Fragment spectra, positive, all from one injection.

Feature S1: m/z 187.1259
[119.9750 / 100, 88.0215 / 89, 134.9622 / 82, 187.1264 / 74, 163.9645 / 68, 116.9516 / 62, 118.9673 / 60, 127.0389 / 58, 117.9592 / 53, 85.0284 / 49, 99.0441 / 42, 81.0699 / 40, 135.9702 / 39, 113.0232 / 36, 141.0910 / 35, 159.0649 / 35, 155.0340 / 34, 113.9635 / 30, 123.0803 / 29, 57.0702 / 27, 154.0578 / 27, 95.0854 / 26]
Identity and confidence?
Reads as inorganic or metal-containing ion. This scan alone may not settle the call. RT = 9 s

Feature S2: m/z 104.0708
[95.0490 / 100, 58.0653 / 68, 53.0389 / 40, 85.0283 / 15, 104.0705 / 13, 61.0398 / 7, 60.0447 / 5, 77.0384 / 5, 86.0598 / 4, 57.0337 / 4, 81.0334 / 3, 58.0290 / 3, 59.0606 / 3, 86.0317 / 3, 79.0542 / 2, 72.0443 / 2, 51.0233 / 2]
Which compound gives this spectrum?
Best ion formula, uncertain: C4H10NO2+. RT = 14 s

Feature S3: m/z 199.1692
[181.0858 / 100, 69.0699 / 70 <C5H9+ (C7H14O2 lost)>, 95.0491 / 67 <C6H7O+ (C6H16O lost)>, 139.0388 / 65, 83.0854 / 57 <C6H11+ (C6H12O2 lost)>, 81.0698 / 49 <C6H9+ (C6H14O2 lost)>, 95.0854 / 42 <C7H11+ (C5H12O2 lost)>, 93.0698 / 41 <C7H9+ (C5H14O2 lost)>, 171.0652 / 40, 107.0854 / 38 <C8H11+ (C4H12O2 lost)>, 139.0752 / 38, 156.0414 / 38, 97.1012 / 37 <C7H13+ (C5H10O2 lost)>, 57.0702 / 37 <C4H9+ (C8H14O2 lost)>, 71.0491 / 36 <C4H7O+ (C8H16O lost)>, 135.0804 / 36, 97.0648 / 35 <C6H9O+ (C6H14O lost)>, 55.0545 / 35 <C4H7+ (C8H16O2 lost)>, 99.0440 / 35 <C5H7O2+ (C7H16 lost)>, 140.0469 / 34, 163.0754 / 33, 153.0908 / 33]
Annotation?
C12H23O2+; most likely C12H22O2 as [M+H]+. No structure assigned. RT = 6 s.
Structure candidates for C12H22O2 [M+H]+, most likely first: 5-Dodecanolide, CCCCCCCC1CCCC(=O)O1, p=14%; 3Z-Decenyl acetate, CCCCCCC=CCCOC(C)=O, p=4%; something else, p=82%

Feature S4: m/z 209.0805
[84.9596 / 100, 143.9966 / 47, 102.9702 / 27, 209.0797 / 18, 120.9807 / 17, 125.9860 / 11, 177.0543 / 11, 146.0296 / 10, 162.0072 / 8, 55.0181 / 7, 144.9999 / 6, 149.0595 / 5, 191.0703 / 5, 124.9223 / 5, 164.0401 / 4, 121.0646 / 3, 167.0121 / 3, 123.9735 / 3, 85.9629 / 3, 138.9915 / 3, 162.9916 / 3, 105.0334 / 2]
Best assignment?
The ion is C11H13O4+. This scan alone may not settle the call. Much of the strong signal is not assigned to this ion. RT = 14 s

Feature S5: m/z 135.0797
[107.0854 / 100 <C8H11+ (CO lost)>, 135.0797 / 96 <C9H11O+ (precursor)>, 93.0447 / 46, 94.0525 / 36, 107.0491 / 28 <C7H7O+ (C2H4 lost)>, 79.0542 / 26 <C6H7+ (C3H4O lost)>, 91.0541 / 20 <C7H7+ (C2H4O lost)>, 93.0698 / 14 <C7H9+ (C2H2O lost)>, 88.0392 / 13, 74.0601 / 7, 95.0493 / 7, 105.0697 / 6 <C8H9+ (CH2O lost)>, 108.0886 / 6, 118.0496 / 6, 84.0316 / 6, 109.0646 / 5 <C7H9O+ (C2H2 lost)>, 72.0444 / 4, 89.0426 / 3, 95.0605 / 3, 117.0699 / 3, 67.0544 / 3]
What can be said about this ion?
Best ion formula, uncertain: C9H11O+. This scan alone may not settle the call. RT = 5 s

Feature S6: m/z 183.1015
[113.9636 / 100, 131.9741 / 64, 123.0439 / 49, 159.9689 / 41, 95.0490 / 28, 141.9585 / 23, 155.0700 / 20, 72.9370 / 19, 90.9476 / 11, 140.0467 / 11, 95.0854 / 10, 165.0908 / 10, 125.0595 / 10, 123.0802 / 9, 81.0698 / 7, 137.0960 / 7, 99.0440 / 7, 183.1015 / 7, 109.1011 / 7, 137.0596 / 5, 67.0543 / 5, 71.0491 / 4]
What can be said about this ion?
C10H15O3+; most likely C10H14O3 as [M+H]+. No structure assigned. Much of the strong signal is not assigned to this ion. RT = 11 s

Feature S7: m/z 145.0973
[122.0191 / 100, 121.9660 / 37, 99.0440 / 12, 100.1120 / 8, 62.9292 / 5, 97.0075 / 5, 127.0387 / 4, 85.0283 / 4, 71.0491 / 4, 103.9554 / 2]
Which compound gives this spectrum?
The ion is C6H13N2O2+. This scan alone may not settle the call. Much of the strong signal is not assigned to this ion. RT = 13 s

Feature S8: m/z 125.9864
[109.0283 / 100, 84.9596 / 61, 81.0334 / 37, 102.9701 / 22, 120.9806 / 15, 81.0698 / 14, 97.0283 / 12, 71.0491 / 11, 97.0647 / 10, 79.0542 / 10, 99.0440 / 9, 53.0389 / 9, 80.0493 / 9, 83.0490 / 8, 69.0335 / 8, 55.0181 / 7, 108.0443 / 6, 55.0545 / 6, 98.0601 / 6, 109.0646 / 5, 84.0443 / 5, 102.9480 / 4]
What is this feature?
Reads as inorganic or metal-containing ion. This scan alone may not settle the call. RT = 13 s

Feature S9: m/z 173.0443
[113.0232 / 100 <C5H5O3+ (C2H4O2 lost)>, 85.0283 / 47 <C4H5O2+ (C3H4O3 lost)>, 81.0335 / 47 <C5H5O+ (C2H4O4 lost)>, 99.0440 / 46 <C5H7O2+ (C2H2O3 lost)>, 173.0442 / 42 <C7H9O5+ (precursor)>, 71.0491 / 41 <C4H7O+ (C3H2O4 lost)>, 149.9610 / 34, 113.0596 / 31, 95.0855 / 27, 69.0335 / 26 <C4H5O+ (C3H4O4 lost)>, 81.0699 / 23, 127.0388 / 23 <C6H7O3+ (CH2O2 lost)>, 127.0750 / 20, 85.0647 / 19 <C5H9O+ (C2O4 lost)>, 84.0444 / 19, 109.1011 / 18, 83.0490 / 16 <C5H7O+ (C2H2O4 lost)>, 167.9711 / 16, 55.0546 / 15 <C4H7+ (C3H2O5 lost)>, 69.0698 / 15, 67.0543 / 15 <C5H7+ (C2H2O5 lost)>, 89.0706 / 15]
Annotation?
Best ion formula, uncertain: C7H9O5+. RT = 8 s

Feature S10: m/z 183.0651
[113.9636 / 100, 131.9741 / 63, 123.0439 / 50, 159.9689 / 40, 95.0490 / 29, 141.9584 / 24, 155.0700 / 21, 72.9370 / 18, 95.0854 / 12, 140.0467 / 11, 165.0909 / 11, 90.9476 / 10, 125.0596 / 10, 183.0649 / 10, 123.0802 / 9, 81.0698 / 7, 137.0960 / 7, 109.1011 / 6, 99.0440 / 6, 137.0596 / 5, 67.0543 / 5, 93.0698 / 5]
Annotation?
C9H11O4+; most likely C9H10O4 as [M+H]+. No structure assigned. Much of the strong signal is not assigned to this ion. RT = 9 s

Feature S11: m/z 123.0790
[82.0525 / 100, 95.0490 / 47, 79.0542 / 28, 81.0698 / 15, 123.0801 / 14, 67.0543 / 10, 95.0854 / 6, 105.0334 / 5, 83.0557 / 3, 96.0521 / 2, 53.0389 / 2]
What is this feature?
The ion is C8H11O+. RT = 3 s

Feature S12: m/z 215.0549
[127.0389 / 100 <C6H7O3+ (C3H4O3 lost)>, 159.0652 / 83 <C7H11O4+ (C2O2 lost)>, 95.0854 / 76, 155.0335 / 36 <C7H7O4+ (C2H4O2 lost)>, 99.0440 / 36 <C5H7O2+ (C4H4O4 lost)>, 73.0284 / 31 <C3H5O2+ (C6H6O4 lost)>, 215.0542 / 30 <C9H11O6+ (precursor)>, 81.0698 / 25 <C6H9+ (C3H2O6 lost)>, 144.0655 / 23, 127.1120 / 21, 131.0700 / 21 <C6H11O3+ (C3O3 lost)>, 71.0491 / 20 <C4H7O+ (C5H4O5 lost)>, 67.0544 / 19 <C5H7+ (C4H4O6 lost)>, 172.0366 / 19 <C7H8O5+•>, 109.1012 / 19, 95.0493 / 15 <C6H7O+ (C3H4O5 lost)>, 57.0702 / 15, 109.0648 / 15 <C7H9O+ (C2H2O5 lost)>, 187.0601 / 14 <C8H11O5+ (CO lost)>, 183.0292 / 13 <C8H7O5+ (CH4O lost)>, 71.0857 / 12, 137.0598 / 12 <C8H9O2+ (CH2O4 lost)>]
Identity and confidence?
C9H11O6+; most likely C9H10O6 as [M+H]+. No structure assigned. RT = 8 s

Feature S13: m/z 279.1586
[149.0231 / 100 <C8H5O3+ (C8H18O lost)>, 57.0702 / 10 <C4H9+>, 71.0854 / 9 <C5H11+>, 225.0909 / 6, 87.0440 / 6 <C4H7O2+ (C12H16O2 lost)>, 237.0905 / 5, 150.0270 / 5, 167.0340 / 5 <C8H7O4+ (C8H16 lost)>, 79.0542 / 4 <C6H7+>, 95.0854 / 3, 211.0753 / 2, 59.0494 / 2]
What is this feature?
[M+H]+ of C16H22O4; best candidate, uncertain: MEHP, CCCCC(CC)COC(=O)c1ccccc1C(=O)O. RT = 6 s.
Structure candidates for C16H22O4 [M+H]+, most likely first: MEHP, CCCCC(CC)COC(=O)c1ccccc1C(=O)O, p=63%; Octyl hydrogen phthalate, CCCCCCCCOC(=O)c1ccccc1C(=O)O, p=4%; something else, p=33%

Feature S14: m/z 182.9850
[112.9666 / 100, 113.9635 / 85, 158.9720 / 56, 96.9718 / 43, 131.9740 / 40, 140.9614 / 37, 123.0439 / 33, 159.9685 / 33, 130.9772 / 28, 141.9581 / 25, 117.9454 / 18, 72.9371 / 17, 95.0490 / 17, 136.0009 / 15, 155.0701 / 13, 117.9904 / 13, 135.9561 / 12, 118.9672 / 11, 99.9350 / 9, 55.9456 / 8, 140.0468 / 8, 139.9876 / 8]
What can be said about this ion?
Reads as inorganic or metal-containing ion. RT = 14 s

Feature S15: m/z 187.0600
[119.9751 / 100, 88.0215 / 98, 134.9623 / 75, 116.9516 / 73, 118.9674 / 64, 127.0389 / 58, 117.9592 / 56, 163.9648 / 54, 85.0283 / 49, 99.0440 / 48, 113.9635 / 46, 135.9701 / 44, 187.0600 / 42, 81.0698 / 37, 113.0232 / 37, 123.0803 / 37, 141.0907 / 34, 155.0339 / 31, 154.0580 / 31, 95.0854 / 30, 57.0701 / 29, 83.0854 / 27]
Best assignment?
The ion is C8H11O5+. This scan alone may not settle the call. Much of the strong signal is not assigned to this ion. RT = 8 s

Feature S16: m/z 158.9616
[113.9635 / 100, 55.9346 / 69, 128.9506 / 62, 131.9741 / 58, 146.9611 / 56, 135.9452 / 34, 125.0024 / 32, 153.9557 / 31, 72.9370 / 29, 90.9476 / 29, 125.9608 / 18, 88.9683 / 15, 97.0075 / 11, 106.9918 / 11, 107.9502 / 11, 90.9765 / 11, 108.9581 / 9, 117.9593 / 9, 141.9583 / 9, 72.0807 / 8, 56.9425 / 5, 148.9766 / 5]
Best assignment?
Reads as inorganic or metal-containing ion. RT = 13 s

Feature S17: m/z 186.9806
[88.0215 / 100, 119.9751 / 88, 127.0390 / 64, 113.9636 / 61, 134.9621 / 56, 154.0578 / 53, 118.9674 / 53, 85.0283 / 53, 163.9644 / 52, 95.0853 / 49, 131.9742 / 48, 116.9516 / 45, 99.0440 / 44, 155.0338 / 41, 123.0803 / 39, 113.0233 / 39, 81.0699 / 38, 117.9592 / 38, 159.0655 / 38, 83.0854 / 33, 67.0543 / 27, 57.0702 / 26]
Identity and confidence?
Reads as inorganic or metal-containing ion. This scan alone may not settle the call. RT = 11 s

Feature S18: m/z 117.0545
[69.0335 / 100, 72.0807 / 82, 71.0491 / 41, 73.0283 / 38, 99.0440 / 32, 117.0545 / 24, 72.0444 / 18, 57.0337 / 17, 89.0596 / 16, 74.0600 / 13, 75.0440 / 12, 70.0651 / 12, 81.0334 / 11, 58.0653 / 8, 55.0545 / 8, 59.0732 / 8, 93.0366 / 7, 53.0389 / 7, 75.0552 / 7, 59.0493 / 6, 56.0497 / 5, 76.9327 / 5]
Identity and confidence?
Neutral losses: H2O to 99.0440, CO to 89.0596, CH2O2 to 71.0491, C2H4O2 to 57.0337. Fragments with one fitting formula: 99.0440 C5H7O2+, 89.0596 C4H9O2+, 75.0552 C2H7N2O+, 75.0440 C3H7O2+, 73.0283 C3H5O2+, 72.0444 C3H6NO+, 71.0491 C4H7O+, 69.0335 C4H5O+, 59.0493 C3H7O+, 57.0337 C3H5O+, 55.0545 C4H7+, 53.0389 C4H5+. RT = 3 s

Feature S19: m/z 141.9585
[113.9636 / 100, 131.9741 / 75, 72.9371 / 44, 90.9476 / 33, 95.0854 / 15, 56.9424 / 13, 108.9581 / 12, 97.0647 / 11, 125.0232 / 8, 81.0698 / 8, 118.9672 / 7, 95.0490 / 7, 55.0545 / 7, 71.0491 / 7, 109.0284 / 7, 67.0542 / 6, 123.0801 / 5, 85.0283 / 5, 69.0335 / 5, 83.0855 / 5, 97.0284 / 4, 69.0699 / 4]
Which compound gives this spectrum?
Reads as inorganic or metal-containing ion. RT = 4 s

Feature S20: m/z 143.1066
[85.0283 / 100 <C4H5O2+ (C4H10 lost)>, 143.1064 / 71 <C8H15O2+ (precursor)>, 55.0545 / 65 <C4H7+ (C4H8O2 lost)>, 125.0233 / 63, 97.1012 / 59 <C7H13+ (CH2O2 lost)>, 97.0647 / 56 <C6H9O+ (C2H6O lost)>, 116.9718 / 53, 69.0335 / 49 <C4H5O+ (C4H10O lost)>, 69.0699 / 47 <C5H9+ (C3H6O2 lost)>, 83.0854 / 45 <C6H11+ (C2H4O2 lost)>, 71.0491 / 45 <C4H7O+ (C4H8O lost)>, 125.0960 / 43 <C8H13O+ (H2O lost)>, 83.0490 / 39 <C5H7O+ (C3H8O lost)>, 97.0282 / 34, 115.0387 / 33, 73.0284 / 32 <C3H5O2+ (C5H10 lost)>, 107.0855 / 32 <C8H11+ (2 H2O lost)>, 60.0446 / 27, 85.0648 / 22 <C5H9O+ (C3H6O lost)>, 57.0338 / 21 <C3H5O+ (C5H10O lost)>, 126.0549 / 20, 55.0181 / 19 <C3H3O+ (C5H12O lost)>]
Which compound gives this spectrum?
C8H15O2+; most likely C8H14O2 as [M+H]+. No structure assigned. RT = 7 s

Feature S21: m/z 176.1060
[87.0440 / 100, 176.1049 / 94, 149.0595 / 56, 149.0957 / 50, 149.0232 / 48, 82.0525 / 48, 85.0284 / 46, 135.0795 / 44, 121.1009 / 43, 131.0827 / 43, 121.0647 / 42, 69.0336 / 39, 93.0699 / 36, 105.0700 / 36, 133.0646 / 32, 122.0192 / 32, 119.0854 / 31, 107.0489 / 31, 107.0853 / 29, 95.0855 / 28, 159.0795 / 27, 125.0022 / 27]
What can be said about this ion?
Neutral losses: NH3 to 159.0795, HCN to 149.0957. Fragments with one fitting formula: 149.0957 C10H13O+, 121.1009 C9H13+, 121.0647 C8H9O+, 119.0854 C9H11+, 107.0853 C8H11+, 107.0489 C7H7O+, 105.0700 C8H9+, 95.0855 C7H11+, 93.0699 C7H9+, 69.0336 C4H5O+. RT = 9 s

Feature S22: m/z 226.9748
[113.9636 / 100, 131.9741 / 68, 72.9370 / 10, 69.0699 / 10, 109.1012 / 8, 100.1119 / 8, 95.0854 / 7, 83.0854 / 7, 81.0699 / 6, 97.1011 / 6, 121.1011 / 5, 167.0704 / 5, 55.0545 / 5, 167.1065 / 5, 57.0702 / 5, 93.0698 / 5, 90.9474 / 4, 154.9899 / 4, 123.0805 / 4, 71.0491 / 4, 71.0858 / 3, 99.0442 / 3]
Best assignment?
Likely iron adduct ion: FeC6H7N2O4+. RT = 10 s

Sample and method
Source given for the study: built environment
Acquired on: Q Exactive
Extract: 50% ethanol
Method: C18 positive ESI Q Exactive Plus
Surface location: door_handle_labOrOffice
Material: metal surface swab
Setting: teaching building
Project: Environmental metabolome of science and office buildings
Keywords: built environment
